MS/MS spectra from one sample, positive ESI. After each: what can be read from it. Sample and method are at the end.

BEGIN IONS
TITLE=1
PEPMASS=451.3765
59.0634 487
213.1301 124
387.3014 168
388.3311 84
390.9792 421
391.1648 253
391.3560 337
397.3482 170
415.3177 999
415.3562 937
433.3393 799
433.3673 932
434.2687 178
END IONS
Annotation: Mass differences fit H2O to 433.3673, 2 H2O to 415.3562, 3 H2O to 397.3482, C2H4O2 to 391.3560. Best ion formula, uncertain: C28H51O4+. Eluted at 71 s.

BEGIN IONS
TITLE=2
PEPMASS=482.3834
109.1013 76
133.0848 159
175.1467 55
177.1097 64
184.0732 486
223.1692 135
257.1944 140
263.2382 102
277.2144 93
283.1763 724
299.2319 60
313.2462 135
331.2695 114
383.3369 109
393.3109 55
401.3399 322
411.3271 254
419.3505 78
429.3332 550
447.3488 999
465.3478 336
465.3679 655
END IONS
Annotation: Mass differences fit H2O + NH3 to 447.3488. By mass alone: 109.1013 C8H13+. No formula scored well. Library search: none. Eluted at 72 s.

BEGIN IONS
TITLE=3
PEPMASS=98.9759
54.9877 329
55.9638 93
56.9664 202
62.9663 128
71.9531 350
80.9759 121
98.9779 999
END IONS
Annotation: Likely inorganic or metal-containing ion. Eluted at 73 s.

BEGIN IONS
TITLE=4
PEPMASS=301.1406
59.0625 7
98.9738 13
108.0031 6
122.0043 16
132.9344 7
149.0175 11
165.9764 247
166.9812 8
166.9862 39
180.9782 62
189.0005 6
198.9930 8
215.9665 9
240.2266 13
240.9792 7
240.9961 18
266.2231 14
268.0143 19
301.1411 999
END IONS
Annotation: Best ion formula, uncertain: C16H22NaO4+. Eluted at 74 s.

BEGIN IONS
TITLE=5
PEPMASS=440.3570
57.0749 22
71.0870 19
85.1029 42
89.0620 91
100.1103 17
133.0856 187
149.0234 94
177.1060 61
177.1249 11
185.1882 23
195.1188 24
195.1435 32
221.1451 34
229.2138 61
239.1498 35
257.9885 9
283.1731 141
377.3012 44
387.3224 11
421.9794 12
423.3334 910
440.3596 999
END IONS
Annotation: Mass differences fit NH3 to 423.3334. Likely formula C22H46O7 ([M+NH4]+, ion C22H50NO7+). Likely class: Organooxygen compounds. A better scan would help confirm this. Eluted at 74 s.
Candidates for C22H46O7 [M+NH4]+, with the chance of each: CCCCCCCCCCOCCOCCOCCOCCOCCOCCO, p=43%; CC(C)CCCCCCCOCCOCCOCCOCCOCCOCCO, p=5%; CCC(C)CCCCCCOCCOCCOCCOCCOCCOCCO (in silico), p=3%; none of these, p=49%

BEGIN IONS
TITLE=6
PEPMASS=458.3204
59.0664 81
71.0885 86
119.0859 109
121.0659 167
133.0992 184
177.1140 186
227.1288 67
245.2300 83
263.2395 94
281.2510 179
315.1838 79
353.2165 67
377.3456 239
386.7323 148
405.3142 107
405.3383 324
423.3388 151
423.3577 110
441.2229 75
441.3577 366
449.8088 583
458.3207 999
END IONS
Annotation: By mass alone: 121.0659 C8H9O+, 119.0859 C9H11+. No formula scored well. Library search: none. Eluted at 74 s.

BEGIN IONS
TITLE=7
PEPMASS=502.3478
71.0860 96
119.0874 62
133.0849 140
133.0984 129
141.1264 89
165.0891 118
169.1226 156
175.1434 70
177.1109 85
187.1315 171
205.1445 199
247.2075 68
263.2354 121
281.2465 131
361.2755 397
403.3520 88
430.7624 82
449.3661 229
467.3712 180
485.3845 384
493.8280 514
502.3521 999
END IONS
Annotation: By mass alone: 71.0860 C5H11+. No formula scored well. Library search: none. Eluted at 75 s.

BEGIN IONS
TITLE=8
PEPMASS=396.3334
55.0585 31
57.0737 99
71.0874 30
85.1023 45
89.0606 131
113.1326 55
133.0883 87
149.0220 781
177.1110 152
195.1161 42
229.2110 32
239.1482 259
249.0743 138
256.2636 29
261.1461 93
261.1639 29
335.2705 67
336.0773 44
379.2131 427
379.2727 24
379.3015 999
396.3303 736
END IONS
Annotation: By mass alone: 113.1326 C8H17+, 89.0606 C4H9O2+. No formula scored well. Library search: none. Eluted at 76 s.

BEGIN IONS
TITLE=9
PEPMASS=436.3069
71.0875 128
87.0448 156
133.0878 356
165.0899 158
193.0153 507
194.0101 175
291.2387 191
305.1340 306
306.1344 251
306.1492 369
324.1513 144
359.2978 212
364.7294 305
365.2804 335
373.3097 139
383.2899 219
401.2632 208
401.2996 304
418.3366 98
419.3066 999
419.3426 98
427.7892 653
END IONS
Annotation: By mass alone: 87.0448 C4H7O2+. No formula scored well. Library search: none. Eluted at 76 s.

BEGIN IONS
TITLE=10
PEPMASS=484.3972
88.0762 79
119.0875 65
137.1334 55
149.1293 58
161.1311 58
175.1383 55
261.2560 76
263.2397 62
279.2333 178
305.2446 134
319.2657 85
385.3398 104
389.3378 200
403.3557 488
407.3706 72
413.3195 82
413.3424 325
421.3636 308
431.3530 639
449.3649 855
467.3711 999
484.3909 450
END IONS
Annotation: Mass differences fit NH3 to 467.3711. Best ion formula, uncertain: C28H54NO5+. Eluted at 77 s.

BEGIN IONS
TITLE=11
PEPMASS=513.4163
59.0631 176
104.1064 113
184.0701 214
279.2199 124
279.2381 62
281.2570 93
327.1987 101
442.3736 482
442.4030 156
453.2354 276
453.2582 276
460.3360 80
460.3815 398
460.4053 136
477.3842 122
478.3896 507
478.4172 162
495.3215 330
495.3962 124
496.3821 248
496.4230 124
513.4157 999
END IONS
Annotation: By mass alone: 104.1064 C5H14NO+. No formula scored well. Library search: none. Eluted at 77 s.

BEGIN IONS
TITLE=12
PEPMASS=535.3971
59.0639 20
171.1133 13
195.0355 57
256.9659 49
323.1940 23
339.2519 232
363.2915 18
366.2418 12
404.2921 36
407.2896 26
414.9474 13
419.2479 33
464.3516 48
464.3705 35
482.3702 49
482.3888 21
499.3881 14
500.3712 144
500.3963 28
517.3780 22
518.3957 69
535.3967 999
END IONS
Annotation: Ion formula C30H56NaO6+; adduct and structure open. Another ion of the same compound would help confirm this. Eluted at 77 s.

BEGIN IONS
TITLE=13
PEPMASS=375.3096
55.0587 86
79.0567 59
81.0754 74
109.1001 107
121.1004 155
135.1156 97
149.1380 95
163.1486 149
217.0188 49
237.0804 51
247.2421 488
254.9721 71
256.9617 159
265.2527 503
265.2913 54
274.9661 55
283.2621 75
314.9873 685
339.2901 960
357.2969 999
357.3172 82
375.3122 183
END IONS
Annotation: Mass differences fit 2 H2O to 339.2901. Ion formula C21H43O5+; adduct and structure open. Another ion of the same compound would help confirm this. Eluted at 78 s.

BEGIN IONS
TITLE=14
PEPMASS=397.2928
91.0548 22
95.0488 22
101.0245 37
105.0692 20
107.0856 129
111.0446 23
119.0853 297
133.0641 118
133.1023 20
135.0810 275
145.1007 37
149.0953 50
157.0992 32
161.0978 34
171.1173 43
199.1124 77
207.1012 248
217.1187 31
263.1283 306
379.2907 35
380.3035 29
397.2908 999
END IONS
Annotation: Best ion formula, uncertain: C21H42NaO5+. Another ion of the same compound would help confirm this. Eluted at 79 s.

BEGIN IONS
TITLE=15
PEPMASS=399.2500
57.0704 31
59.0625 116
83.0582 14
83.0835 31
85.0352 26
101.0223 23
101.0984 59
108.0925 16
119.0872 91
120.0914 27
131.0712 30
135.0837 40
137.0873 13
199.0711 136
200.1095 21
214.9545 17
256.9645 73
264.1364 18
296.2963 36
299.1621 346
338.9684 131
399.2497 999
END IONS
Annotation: Tentatively Tri(butoxyethyl)phosphate, CCCCOCCOP(=O)(OCCOCCCC)OCCOCCCC (C18H39O7P, [M+H]+). Eluted at 79 s.

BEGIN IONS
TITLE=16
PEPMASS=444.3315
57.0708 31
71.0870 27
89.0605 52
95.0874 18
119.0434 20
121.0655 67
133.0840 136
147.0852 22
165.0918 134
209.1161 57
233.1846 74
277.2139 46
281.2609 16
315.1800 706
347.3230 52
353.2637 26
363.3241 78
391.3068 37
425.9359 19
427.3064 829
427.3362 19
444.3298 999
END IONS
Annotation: Mass differences fit NH3 to 427.3064. [M+NH4]+ of C24H42O6, probably CC(C)(C)CC(C)(C)c1ccc(OCCOCCOCCOCCOCCO)cc1. Likely class: Benzene and substituted derivatives. Eluted at 79 s.
Candidates for C24H42O6 [M+NH4]+, with the chance of each: CC(C)(C)CC(C)(C)c1ccc(OCCOCCOCCOCCOCCO)cc1, p=76%; none of these, p=24%

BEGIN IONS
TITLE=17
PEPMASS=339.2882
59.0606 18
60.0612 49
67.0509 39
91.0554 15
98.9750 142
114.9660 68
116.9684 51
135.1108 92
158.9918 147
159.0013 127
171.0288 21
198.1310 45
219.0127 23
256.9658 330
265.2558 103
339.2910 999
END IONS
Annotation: Best ion formula, uncertain: C21H39O3+. Another ion of the same compound would help confirm this. Eluted at 81 s.

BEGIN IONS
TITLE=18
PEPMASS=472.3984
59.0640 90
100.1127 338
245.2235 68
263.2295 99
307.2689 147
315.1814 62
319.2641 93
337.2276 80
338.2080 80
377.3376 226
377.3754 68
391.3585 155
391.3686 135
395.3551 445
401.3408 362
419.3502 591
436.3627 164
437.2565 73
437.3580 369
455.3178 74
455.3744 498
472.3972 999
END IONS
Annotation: Mass differences fit NH3 to 455.3744. Best ion formula, uncertain: C27H54NO5+. A better scan would help confirm this. Eluted at 81 s.

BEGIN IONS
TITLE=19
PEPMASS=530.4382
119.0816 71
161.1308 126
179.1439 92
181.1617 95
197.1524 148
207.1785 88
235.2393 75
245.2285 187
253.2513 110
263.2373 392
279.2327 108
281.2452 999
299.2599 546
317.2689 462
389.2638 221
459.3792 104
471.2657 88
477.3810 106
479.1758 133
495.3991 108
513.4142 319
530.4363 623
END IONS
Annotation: Mass differences fit NH3 to 513.4142. No formula scored well. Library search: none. Eluted at 82 s.

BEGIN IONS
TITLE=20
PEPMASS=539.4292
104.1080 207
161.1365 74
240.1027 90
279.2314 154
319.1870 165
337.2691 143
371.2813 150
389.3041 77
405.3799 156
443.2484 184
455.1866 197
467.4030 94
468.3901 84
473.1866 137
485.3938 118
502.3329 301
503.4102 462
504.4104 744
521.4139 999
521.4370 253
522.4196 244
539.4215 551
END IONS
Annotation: Mass differences fit 2 H2O to 503.4102. Best ion formula, uncertain: C32H59O6+. A better scan would help confirm this. Eluted at 82 s.

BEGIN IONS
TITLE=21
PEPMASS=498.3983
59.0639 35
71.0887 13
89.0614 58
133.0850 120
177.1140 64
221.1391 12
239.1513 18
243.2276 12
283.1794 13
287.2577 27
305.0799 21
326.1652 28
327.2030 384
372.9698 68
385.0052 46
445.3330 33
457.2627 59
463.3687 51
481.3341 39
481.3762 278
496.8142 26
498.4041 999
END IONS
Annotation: Mass differences fit NH3 to 481.3762. Tentatively CCCCCCCCCCCOCCOCCOCCOCCOCCOCCOCCO or a related isomer (C25H52O8, [M+NH4]+). A better scan would help confirm this. Eluted at 84 s.
Candidates for C25H52O8 [M+NH4]+, with the chance of each: CCCCCCCCCCCOCCOCCOCCOCCOCCOCCOCCO, p=52%; none of these, p=48%

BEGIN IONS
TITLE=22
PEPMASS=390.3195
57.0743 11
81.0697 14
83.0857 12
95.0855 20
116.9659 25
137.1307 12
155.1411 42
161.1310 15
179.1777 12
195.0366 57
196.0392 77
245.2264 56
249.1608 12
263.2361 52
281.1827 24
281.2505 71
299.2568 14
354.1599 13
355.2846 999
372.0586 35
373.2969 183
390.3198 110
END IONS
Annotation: Mass differences fit H2O + NH3 to 355.2846. Likely formula C21H40O5 ([M+NH4]+, ion C21H44NO5+). Eluted at 94 s.

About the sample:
Sample origin: Homo sapiens
Study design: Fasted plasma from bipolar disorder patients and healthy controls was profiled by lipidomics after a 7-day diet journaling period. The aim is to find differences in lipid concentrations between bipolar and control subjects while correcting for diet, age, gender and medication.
Clinical group: healthy control
Method: positive mode QTOF
Material: fasted plasma
Study: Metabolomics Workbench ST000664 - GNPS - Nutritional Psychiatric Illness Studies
